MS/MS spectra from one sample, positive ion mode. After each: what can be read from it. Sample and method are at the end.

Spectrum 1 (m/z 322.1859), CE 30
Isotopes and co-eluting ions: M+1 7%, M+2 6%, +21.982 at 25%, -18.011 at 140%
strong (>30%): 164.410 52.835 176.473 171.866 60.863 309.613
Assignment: Best ion formula, uncertain: C14H28NO7+. This ion alone may not settle the call. Some main peaks are unassigned, so the spectrum may be mixed. Elutes at 1685 s.

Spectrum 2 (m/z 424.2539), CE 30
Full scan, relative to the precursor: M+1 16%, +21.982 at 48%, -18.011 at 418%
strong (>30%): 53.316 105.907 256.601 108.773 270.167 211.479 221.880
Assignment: Best ion formula, uncertain: C19H38NO9+. This ion alone may not settle the call. Some main peaks are unassigned, so the spectrum may be mixed. Elutes at 1684 s.

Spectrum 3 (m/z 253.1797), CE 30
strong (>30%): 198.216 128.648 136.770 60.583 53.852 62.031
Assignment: Best ion formula, uncertain: C15H25O3+. A better scan would help confirm this. Some main peaks are unassigned, so the spectrum may be mixed. The spectrum may be mixed. Elutes at 1686 s.

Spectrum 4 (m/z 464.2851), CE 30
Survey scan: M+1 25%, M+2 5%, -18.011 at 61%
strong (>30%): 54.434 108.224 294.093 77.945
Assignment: Best ion formula, uncertain: C22H42NO9+. A better scan would help confirm this. Some main peaks are unassigned, so the spectrum may be mixed. Elutes at 1685 s.

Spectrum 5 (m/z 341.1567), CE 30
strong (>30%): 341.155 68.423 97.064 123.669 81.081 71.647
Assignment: Composition C15H26NaO7+; not identified further. This ion alone may not settle the call. Some main peaks are unassigned, so the spectrum may be mixed. The spectrum may be mixed. Elutes at 1683 s.

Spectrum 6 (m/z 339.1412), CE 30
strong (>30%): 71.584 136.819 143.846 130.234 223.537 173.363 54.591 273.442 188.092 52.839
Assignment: Composition C15H24NaO7+; not identified further. This ion alone may not settle the call. Some main peaks are unassigned, so the spectrum may be mixed. The spectrum may be mixed. Elutes at 1684 s.

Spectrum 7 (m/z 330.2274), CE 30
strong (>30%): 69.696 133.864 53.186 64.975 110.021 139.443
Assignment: Best ion formula, uncertain: C17H32NO5+. Some main peaks are unassigned, so the spectrum may be mixed. The spectrum may be mixed. Elutes at 1685 s.

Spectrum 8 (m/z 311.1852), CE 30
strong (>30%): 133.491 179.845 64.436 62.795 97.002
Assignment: Best ion formula, uncertain: C17H27O5+. This ion alone may not settle the call. Some main peaks are unassigned, so the spectrum may be mixed. The spectrum may be mixed. Elutes at 1686 s.

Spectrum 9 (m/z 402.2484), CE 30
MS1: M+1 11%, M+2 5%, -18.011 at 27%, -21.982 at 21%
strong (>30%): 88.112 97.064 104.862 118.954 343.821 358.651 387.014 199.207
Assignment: Best ion formula, uncertain: C20H36NO7+. A better scan would help confirm this. Some main peaks are unassigned, so the spectrum may be mixed. Elutes at 1683 s.

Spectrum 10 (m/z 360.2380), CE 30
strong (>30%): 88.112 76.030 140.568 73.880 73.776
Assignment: Best ion formula, uncertain: C18H34NO6+. A better scan would help confirm this. Estimated probability 0.88. The spectrum may be mixed. Elutes at 1683 s.
Peaks:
  m/z 88.112 C5H14N+
  m/z 76.030 C6H4+•

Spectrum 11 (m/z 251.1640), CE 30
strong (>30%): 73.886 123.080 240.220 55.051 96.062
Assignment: Best ion formula, uncertain: C15H23O3+. Some main peaks are unassigned, so the spectrum may be mixed. The spectrum may be mixed. Elutes at 1686 s.

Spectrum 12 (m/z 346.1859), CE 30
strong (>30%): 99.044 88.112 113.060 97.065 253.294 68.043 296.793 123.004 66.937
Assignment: Best ion formula, uncertain: C16H28NO7+. Estimated probability 0.52. The spectrum may be mixed. Elutes at 1683 s.
Peaks:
  m/z 113.060 C6H9O2+
  m/z 99.044 C5H7O2+
  m/z 97.065 C6H9O+
  m/z 88.112 C5H14N+

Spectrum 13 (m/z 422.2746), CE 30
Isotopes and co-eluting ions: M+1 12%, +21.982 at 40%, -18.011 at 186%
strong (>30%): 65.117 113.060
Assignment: Best ion formula, uncertain: C20H40NO8+. This ion alone may not settle the call. Some main peaks are unassigned, so the spectrum may be mixed. Elutes at 1686 s.

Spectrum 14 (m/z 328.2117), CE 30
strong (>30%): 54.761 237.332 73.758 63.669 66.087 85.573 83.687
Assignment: Composition C17H30NO5+; not identified further. A better scan would help confirm this. Some main peaks are unassigned, so the spectrum may be mixed. The spectrum may be mixed. Elutes at 1686 s.

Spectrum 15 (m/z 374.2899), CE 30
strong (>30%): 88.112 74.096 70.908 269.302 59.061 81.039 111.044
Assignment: Best ion formula, uncertain: C20H40NO5+. A better scan would help confirm this. Estimated probability 0.88. The spectrum may be mixed. Elutes at 1686 s.
Peaks:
  m/z 111.044 C6H7O2+
  m/z 88.112 C5H14N+
  m/z 74.096 C4H12N+

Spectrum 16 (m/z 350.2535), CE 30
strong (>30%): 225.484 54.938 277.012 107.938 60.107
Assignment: Best ion formula, uncertain: C17H36NO6+. A better scan would help confirm this. Some main peaks are unassigned, so the spectrum may be mixed. The spectrum may be mixed. Elutes at 1684 s.

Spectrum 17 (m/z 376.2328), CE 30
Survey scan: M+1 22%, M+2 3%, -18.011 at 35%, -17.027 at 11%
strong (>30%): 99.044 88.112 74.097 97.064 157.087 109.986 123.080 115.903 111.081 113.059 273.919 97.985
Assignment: Best ion formula, uncertain: C18H34NO7+. A better scan would help confirm this. Estimated probability 0.70. Elutes at 1683 s.
Peaks:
  m/z 157.087 C8H13O3+
  m/z 123.080 C8H11O+
  m/z 113.059 C6H9O2+
  m/z 111.081 C7H11O+
  m/z 109.986 C4NO3+
  m/z 99.044 C5H7O2+
  m/z 97.064 C6H9O+
  m/z 88.112 C5H14N+
  m/z 74.097 C4H12N+

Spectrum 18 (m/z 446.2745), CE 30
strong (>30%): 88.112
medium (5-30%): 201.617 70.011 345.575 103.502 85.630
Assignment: Best ion formula, uncertain: C22H40NO8+. This ion alone may not settle the call. Some main peaks are unassigned, so the spectrum may be mixed. The spectrum may be mixed. Elutes at 1685 s.

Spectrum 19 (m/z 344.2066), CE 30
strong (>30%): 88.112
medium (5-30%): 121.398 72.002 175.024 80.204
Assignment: Best ion formula, uncertain: C17H30NO6+. Estimated probability 0.52. The spectrum may be mixed. Elutes at 1685 s.
Peaks:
  m/z 175.024 C6H7O6+ (C11H23N lost)
  m/z 88.112 C5H14N+

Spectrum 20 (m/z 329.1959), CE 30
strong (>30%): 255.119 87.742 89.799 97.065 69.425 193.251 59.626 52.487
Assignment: Best ion formula, uncertain: C17H29O6+. This ion alone may not settle the call. Some main peaks are unassigned, so the spectrum may be mixed. The spectrum may be mixed. Elutes at 1686 s.

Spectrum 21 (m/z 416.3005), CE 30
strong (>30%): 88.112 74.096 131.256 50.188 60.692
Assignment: Best ion formula, uncertain: C22H42NO6+. A better scan would help confirm this. Estimated probability 0.82. The spectrum may be mixed. Elutes at 1684 s.
Peaks:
  m/z 88.112 C5H14N+
  m/z 74.096 C4H12N+

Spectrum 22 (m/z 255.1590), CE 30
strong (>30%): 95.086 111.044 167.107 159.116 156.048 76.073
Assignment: Best ion formula, uncertain: C14H23O4+. A better scan would help confirm this. Estimated probability 0.88. The spectrum may be mixed. Elutes at 1687 s.
Peaks:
  m/z 167.107 C10H15O2+ (C4H8O2 lost)
  m/z 159.116 C12H15+ (C2H8O4 lost)
  m/z 111.044 C6H7O2+ (C8H16O2 lost)
  m/z 95.086 C7H11+ (C7H12O4 lost)

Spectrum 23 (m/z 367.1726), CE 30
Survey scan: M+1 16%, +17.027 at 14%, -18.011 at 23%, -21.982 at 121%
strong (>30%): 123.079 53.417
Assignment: Composition C17H28NaO7+; not identified further. This ion alone may not settle the call. Elutes at 1684 s.

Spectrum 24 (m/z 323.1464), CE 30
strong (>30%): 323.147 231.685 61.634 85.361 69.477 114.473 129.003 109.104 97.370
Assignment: Best ion formula, uncertain: C15H24NaO6+. This ion alone may not settle the call. Some main peaks are unassigned, so the spectrum may be mixed. The spectrum may be mixed. Elutes at 1684 s.

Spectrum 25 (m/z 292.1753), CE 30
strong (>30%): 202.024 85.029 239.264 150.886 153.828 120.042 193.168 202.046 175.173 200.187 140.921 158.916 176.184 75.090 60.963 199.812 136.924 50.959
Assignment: Composition C13H26NO6+; not identified further. This ion alone may not settle the call. Some main peaks are unassigned, so the spectrum may be mixed. The spectrum may be mixed. Elutes at 1686 s.

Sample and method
Organism or sample type: Caenorhabditis elegans
Instrument: Thermo Orbitrap ID-X Tribrid
Material: whole worms (day 1 adults)
Time: day 1 adult
Method: positive mode lipidomics, C18
Genotype: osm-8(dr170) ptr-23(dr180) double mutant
Medium: NGM plates with OP50, 51 mM NaCl
Run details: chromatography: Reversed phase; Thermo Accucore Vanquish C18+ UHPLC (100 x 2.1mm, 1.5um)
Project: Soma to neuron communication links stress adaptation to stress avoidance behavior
